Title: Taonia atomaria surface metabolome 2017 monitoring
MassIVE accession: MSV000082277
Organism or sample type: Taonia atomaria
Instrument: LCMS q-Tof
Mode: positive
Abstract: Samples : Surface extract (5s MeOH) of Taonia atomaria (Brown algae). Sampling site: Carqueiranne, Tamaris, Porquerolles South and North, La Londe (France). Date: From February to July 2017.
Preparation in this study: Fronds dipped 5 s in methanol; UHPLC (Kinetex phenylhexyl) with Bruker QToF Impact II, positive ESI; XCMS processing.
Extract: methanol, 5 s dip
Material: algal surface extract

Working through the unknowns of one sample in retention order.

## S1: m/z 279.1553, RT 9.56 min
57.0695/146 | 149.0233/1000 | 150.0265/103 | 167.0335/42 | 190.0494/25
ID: [M+H]+ of C16H22O4; a weak lead is Dibutyl phthalate, CCCCOC(=O)c1ccccc1C(=O)OCCCC or something close to it. Class: Benzene and substituted derivatives. (p = 0.67).
Possible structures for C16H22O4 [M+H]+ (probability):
  0.67 Dibutyl phthalate, CCCCOC(=O)c1ccccc1C(=O)OCCCC
  0.08 Diisobutyl phthalate, CC(C)COC(=O)c1ccccc1C(=O)OCC(C)C
  0.25 other

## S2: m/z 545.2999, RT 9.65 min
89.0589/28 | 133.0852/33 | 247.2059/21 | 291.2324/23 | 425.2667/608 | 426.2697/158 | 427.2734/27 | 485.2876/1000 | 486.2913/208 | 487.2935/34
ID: Ion formula probably C29H46NaO8+. (p = 0.53).
Possible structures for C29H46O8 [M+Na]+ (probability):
  0.14 COC(=O)CCC(C)C1CCC2C3C(O)C(O)C4CC(OC(C)=O)CCC4(C)C3CC(OC(C)=O)C12C
  0.06 COCOC1CCC2(C)C(C1)CC(OC(C)=O)C1C2CC(OC(C)=O)C2(C)C1CCC2C1(C)OCCO1
  0.05 COC(=O)CCC(C)C1CCC2C3C(OC(C)=O)CC4CC(O)CC(O)C4(C)C3CC(OC(C)=O)C12C
  0.04 COC(=O)CCC(C)C1(O)CCC2C3C(OC(C)=O)CC4(O)CC(OC(C)=O)CCC4(C)C3CCC21C
  0.71 other

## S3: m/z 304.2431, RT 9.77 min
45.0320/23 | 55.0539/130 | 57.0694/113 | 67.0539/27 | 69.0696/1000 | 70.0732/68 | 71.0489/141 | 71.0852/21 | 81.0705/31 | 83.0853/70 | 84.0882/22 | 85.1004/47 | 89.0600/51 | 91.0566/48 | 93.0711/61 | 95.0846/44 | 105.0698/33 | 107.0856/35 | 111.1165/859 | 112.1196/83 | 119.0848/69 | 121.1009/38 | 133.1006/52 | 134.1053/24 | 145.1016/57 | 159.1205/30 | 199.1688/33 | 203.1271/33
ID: Fragments with one fitting formula: 111.1165 C8H15+, 69.0696 C5H9+, 55.0539 C4H7+.

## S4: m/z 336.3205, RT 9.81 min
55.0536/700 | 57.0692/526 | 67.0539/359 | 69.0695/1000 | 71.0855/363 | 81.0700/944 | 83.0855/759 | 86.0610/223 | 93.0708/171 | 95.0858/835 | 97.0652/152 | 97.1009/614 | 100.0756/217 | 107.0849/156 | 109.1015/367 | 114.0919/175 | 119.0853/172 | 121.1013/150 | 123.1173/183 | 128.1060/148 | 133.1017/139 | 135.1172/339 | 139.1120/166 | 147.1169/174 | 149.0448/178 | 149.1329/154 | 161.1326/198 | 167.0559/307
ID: Fragments with one fitting formula: 95.0858 C7H11+, 81.0700 C6H9+, 69.0695 C5H9+.

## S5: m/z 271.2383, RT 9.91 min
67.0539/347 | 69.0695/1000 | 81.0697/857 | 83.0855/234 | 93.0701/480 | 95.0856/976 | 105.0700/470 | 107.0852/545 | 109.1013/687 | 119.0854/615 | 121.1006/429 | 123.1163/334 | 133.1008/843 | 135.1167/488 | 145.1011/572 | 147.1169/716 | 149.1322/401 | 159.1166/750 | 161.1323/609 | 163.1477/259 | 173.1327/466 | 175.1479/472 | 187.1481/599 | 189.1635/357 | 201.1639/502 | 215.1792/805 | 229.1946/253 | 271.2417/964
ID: Ion formula probably C20H31+. (p = 0.80)

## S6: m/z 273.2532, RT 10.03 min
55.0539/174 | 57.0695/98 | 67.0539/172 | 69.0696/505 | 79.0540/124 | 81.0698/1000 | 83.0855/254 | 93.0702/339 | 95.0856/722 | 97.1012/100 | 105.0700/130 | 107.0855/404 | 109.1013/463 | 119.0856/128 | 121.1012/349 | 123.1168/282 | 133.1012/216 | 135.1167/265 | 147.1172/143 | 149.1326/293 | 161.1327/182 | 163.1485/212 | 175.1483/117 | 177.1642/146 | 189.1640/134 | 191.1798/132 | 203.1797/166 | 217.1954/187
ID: Tentative formulas, best first: C15H33N2O2+ (88% of fragment height). Fragments with one fitting formula: 83.0855 C6H11+, 81.0698 C6H9+, 69.0696 C5H9+.

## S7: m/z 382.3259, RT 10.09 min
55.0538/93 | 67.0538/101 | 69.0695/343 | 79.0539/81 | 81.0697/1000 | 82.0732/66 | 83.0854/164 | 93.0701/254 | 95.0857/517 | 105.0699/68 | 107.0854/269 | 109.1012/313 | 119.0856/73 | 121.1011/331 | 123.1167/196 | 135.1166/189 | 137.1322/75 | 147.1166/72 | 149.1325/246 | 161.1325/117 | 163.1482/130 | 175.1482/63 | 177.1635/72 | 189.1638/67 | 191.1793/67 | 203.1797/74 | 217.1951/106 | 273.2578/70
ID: Likely formula C23H40O3 ([M+NH4]+, ion C23H44NO3+). (p = 0.86)

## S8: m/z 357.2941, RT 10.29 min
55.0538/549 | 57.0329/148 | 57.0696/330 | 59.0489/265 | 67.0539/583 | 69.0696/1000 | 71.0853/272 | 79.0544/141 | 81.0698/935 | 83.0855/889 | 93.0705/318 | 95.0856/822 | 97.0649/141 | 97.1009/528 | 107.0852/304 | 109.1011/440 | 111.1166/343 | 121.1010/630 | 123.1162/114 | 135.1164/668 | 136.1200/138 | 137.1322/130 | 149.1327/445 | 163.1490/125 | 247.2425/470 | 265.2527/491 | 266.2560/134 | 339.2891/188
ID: Fragments with one fitting formula: 83.0855 C6H11+, 81.0698 C6H9+, 69.0696 C5H9+.

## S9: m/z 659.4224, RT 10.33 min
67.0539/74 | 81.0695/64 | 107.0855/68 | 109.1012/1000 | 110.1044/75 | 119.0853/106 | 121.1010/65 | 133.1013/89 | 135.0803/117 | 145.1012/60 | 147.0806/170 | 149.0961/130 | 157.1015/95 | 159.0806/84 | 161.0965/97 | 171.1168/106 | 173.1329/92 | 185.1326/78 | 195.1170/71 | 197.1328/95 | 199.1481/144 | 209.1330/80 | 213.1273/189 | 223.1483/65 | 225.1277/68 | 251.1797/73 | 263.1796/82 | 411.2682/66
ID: Likely Fucoxanthin, CC(=O)OC1CC(C)(C)C(=C=CC(C)=CC=CC(C)=CC=CC=C(C)C=CC=C(C)C(=O)CC23OC2(C)CC(O)CC3(C)C)C(C)(O)C1 (C42H58O6, [M+H]+). (p = 0.87).
Possible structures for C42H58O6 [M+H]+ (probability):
  0.87 Fucoxanthin, CC(=O)OC1CC(C)(C)C(=C=CC(C)=CC=CC(C)=CC=CC=C(C)C=CC=C(C)C(=O)CC23OC2(C)CC(O)CC3(C)C)C(C)(O)C1
  0.13 other

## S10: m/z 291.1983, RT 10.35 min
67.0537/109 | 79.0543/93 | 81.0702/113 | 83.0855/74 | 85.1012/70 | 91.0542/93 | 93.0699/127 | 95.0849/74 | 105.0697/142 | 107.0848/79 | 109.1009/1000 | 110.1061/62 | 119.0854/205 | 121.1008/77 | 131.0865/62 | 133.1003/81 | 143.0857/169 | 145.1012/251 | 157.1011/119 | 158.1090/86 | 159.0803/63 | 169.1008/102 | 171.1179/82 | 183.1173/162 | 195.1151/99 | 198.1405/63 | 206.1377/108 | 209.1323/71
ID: Fragments with one fitting formula: 91.0542 C7H7+, 81.0702 C6H9+, 67.0537 C5H7+.

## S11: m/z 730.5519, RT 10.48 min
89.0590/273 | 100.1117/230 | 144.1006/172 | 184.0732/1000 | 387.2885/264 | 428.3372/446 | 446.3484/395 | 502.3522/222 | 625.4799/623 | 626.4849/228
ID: Tentative formulas, best first: C42H77NNaO7+ (93% of fragment height). Fragments with one fitting formula: 100.1117 C6H14N+, 89.0590 C4H9O2+.

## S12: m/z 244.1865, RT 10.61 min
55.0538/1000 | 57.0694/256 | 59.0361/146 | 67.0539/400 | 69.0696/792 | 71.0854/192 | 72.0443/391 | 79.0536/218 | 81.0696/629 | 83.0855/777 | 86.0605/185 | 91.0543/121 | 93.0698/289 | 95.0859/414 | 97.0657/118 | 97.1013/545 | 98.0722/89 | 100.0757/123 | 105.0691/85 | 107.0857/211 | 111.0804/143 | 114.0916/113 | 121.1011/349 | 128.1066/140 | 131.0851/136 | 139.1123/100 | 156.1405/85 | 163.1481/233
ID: Fragments with one fitting formula: 95.0859 C7H11+.

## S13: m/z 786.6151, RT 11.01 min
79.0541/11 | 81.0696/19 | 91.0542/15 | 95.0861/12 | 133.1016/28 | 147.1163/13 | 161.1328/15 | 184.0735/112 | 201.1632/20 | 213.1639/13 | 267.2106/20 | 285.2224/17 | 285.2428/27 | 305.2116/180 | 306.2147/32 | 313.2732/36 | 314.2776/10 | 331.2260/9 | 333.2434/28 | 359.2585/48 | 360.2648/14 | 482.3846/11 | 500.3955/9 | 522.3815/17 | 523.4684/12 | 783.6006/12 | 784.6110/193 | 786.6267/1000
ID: Fragments with one fitting formula: 133.1016 C10H13+, 91.0542 C7H7+, 81.0696 C6H9+.

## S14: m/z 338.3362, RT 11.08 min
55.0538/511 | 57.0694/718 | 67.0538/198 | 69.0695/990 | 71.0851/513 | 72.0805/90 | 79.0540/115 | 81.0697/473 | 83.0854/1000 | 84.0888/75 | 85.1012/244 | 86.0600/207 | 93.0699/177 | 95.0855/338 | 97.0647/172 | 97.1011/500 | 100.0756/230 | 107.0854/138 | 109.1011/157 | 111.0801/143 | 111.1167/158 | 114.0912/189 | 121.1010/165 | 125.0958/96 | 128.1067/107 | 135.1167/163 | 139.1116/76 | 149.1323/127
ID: Tentatively the lipid FA 22:1 amide (C22H43NO, [M+H]+). (p = 0.51)

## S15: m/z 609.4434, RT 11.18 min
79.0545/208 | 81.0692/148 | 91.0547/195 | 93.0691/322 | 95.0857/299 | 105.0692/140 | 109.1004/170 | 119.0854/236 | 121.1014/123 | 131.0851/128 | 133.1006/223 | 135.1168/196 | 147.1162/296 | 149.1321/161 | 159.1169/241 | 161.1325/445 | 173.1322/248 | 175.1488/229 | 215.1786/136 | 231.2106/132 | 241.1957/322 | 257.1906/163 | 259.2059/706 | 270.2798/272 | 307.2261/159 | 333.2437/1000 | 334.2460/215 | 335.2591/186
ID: Ion formula probably C39H61O5+.

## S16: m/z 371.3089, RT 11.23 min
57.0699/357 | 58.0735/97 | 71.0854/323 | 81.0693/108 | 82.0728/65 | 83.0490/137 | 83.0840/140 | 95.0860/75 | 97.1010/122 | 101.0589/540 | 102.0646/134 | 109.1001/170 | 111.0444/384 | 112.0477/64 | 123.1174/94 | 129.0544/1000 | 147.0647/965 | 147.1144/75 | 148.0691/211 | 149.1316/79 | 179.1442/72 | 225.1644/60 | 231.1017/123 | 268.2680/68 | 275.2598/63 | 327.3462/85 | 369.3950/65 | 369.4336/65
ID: Fragments with one fitting formula: 111.0444 C6H7O2+, 71.0854 C5H11+, 57.0699 C4H9+.

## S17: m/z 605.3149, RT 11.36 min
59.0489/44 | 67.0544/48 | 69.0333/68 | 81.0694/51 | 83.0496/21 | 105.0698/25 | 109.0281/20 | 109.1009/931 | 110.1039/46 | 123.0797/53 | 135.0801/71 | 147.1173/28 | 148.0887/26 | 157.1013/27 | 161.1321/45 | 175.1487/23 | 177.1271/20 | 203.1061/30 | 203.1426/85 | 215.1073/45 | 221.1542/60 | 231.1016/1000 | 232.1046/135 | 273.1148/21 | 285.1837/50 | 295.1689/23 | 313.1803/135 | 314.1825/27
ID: Fragments with one fitting formula: 109.1009 C8H13+, 81.0694 C6H9+.

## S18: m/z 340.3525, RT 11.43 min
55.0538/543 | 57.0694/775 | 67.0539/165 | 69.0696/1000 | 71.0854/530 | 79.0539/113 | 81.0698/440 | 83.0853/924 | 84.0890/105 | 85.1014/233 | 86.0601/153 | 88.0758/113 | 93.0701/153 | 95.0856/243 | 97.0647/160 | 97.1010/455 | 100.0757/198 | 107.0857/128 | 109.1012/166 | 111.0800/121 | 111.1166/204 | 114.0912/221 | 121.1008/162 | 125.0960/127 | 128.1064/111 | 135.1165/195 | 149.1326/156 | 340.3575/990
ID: Ion formula probably C22H46NO+. (p = 0.69).
Possible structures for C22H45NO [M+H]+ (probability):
  0.15 Docosanamide, CCCCCCCCCCCCCCCCCCCCCC(N)=O
  0.85 other

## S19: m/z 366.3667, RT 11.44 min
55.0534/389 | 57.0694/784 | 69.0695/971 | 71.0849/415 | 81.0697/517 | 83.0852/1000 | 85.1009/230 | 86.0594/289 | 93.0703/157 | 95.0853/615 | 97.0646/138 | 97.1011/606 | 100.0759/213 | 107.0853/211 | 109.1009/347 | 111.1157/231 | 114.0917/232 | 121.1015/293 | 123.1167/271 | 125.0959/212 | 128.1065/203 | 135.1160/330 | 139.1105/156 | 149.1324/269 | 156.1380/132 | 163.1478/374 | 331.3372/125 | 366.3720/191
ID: Fragments with one fitting formula: 83.0852 C6H11+, 69.0695 C5H9+, 57.0694 C4H9+.
